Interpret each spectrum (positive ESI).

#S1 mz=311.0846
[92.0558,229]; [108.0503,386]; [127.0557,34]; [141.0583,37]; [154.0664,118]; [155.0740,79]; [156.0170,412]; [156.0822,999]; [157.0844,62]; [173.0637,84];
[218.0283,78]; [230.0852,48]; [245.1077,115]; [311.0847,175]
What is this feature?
Ion formula probably C12H15N4O4S+. This scan alone may not settle the call. Estimated probability 0.60. Eluted at 251 s.
Annotated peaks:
156.0822: C11H10N+
173.0637: C8H13O2S+
218.0283: C11H8NO2S+ (CH7N3O2 lost)
311.0847: C12H15N4O4S+ (precursor)
Structure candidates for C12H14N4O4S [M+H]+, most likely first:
0.43 Sulfadimethoxine, COc1cc(NS(=O)(=O)c2ccc(N)cc2)nc(OC)n1
0.04 Sulfadoxine, COc1ncnc(NS(=O)(=O)c2ccc(N)cc2)c1OC
0.04 sulphamoprine, COc1cc(OC)nc(NS(=O)(=O)c2ccc(N)cc2)n1
0.49 other

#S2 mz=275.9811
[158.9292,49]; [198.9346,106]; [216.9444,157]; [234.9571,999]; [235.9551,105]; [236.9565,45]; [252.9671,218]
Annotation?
Likely inorganic or metal-containing ion. Estimated probability 0.80. Eluted at 260 s.

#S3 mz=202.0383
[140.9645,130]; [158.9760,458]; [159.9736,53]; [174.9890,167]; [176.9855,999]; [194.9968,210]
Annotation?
Likely inorganic or metal-containing ion. Estimated probability 0.80. Eluted at 252 s.

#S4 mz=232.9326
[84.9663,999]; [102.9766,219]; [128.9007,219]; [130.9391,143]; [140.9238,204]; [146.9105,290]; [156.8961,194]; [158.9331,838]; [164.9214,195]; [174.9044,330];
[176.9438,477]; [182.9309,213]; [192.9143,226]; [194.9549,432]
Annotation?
Likely inorganic or metal-containing ion. Estimated probability 0.80. Eluted at 750 s.

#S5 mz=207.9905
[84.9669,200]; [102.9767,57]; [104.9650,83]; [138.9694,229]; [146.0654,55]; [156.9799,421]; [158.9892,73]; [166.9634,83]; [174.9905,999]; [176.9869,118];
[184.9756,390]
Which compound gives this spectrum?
Likely inorganic or metal-containing ion. Estimated probability 0.80. Eluted at 225 s.

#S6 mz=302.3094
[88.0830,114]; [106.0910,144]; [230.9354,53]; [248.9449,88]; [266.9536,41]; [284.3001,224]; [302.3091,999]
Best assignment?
Ion formula probably C18H40NO2+. This scan alone may not settle the call. Eluted at 360 s.

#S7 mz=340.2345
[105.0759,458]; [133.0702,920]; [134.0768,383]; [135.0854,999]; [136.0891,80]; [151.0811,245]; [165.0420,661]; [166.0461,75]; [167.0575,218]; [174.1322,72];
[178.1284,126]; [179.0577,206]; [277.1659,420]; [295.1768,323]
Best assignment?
Ion C19H34NO2S+, likely [M+H]+ of C19H33NO2S; structure open. Estimated probability 0.77. Eluted at 289 s.
Annotated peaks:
133.0702: C6H13OS+
135.0854: C6H15OS+
151.0811: C6H15O2S+
174.1322: C9H20NS+
178.1284: C8H20NOS+
277.1659: C17H25OS+ (C2H9NO lost)
295.1768: C17H27O2S+ (C2H7N lost)

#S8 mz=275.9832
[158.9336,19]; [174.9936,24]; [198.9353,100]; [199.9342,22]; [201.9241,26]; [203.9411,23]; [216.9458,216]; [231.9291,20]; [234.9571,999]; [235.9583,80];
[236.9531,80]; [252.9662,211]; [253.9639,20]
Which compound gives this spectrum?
Likely inorganic or metal-containing ion. Estimated probability 0.80. Eluted at 194 s.

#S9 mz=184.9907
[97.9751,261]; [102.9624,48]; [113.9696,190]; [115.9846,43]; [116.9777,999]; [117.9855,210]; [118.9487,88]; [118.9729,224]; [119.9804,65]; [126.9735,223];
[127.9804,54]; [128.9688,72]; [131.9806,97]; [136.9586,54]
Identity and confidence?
Likely inorganic or metal-containing ion. Estimated probability 0.80. Eluted at 747 s.

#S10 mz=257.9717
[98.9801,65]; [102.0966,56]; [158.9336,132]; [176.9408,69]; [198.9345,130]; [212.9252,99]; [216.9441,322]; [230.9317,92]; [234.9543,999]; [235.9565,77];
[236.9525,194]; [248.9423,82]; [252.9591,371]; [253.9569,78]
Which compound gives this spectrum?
Likely inorganic or metal-containing ion. Estimated probability 0.80. Eluted at 206 s.

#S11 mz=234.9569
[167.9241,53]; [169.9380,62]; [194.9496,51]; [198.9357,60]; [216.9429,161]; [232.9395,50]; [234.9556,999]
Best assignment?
Likely inorganic or metal-containing ion. Estimated probability 0.80. Eluted at 195 s.

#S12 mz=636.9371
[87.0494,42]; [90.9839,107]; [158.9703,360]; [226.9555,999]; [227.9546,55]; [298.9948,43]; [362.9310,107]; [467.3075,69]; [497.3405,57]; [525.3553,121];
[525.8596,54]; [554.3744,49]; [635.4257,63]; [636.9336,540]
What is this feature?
Likely inorganic or metal-containing ion. Estimated probability 0.80. Eluted at 697 s.

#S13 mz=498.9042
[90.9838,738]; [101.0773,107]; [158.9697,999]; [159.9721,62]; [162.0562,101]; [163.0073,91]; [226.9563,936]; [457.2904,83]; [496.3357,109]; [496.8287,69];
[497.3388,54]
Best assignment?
Likely inorganic or metal-containing ion. Estimated probability 0.80. Eluted at 705 s.

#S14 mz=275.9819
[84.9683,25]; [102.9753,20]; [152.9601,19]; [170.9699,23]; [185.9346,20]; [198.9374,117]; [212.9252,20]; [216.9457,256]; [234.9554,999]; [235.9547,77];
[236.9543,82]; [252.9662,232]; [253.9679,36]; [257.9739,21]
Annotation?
Likely inorganic or metal-containing ion. Estimated probability 0.80. Eluted at 224 s.

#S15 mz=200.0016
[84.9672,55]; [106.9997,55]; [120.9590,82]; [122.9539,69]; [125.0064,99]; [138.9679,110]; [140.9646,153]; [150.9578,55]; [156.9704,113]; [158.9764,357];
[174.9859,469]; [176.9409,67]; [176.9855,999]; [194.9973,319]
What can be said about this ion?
Likely inorganic or metal-containing ion. Estimated probability 0.80. Eluted at 272 s.

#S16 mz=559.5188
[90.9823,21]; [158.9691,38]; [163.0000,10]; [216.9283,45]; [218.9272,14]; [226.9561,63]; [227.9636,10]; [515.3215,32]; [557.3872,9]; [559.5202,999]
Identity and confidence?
Likely inorganic or metal-containing ion. Estimated probability 0.80. Eluted at 659 s.

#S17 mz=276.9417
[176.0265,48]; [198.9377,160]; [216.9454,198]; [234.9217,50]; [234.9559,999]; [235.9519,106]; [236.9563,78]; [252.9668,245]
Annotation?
Likely inorganic or metal-containing ion. Estimated probability 0.80. Eluted at 264 s.

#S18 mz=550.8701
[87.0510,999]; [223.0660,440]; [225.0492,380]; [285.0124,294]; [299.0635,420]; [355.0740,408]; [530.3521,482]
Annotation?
Likely siloxane background ion. Estimated probability 0.95. Eluted at 519 s.

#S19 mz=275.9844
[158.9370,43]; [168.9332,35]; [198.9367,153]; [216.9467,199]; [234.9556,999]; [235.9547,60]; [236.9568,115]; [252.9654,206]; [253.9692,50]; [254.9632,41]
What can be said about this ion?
Likely inorganic or metal-containing ion. Estimated probability 0.80. Eluted at 258 s.

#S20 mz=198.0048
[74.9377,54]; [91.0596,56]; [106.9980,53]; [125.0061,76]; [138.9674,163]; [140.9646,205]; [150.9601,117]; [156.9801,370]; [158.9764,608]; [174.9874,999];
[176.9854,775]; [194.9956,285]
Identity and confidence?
Likely inorganic or metal-containing ion. Estimated probability 0.80. Eluted at 215 s.

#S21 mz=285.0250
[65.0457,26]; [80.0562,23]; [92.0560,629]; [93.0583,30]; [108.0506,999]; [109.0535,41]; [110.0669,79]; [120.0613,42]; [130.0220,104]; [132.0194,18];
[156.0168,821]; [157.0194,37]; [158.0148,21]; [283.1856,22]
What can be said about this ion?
Ion formula probably C10H10ClN4O2S+. This scan alone may not settle the call. Much of the strong signal is not assigned to this ion. Eluted at 211 s.

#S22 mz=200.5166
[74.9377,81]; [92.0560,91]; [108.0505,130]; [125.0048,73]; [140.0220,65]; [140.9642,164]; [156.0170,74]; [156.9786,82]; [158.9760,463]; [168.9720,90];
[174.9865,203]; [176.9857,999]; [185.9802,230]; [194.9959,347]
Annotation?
Likely inorganic or metal-containing ion. Estimated probability 0.80. Eluted at 211 s.

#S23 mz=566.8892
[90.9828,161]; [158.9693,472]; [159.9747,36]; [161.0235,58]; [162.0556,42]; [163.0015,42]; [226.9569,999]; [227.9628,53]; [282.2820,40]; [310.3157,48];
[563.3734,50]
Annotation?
Likely inorganic or metal-containing ion. Estimated probability 0.80. Eluted at 708 s.

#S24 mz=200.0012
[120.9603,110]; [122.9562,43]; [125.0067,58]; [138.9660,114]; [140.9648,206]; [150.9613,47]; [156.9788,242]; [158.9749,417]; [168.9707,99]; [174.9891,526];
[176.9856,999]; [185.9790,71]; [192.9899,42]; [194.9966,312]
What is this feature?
Likely inorganic or metal-containing ion. Estimated probability 0.80. Eluted at 214 s.

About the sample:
MS platform: impact
Method: LC-MS C18 positive ESI, maXis Impact
Run type: blank
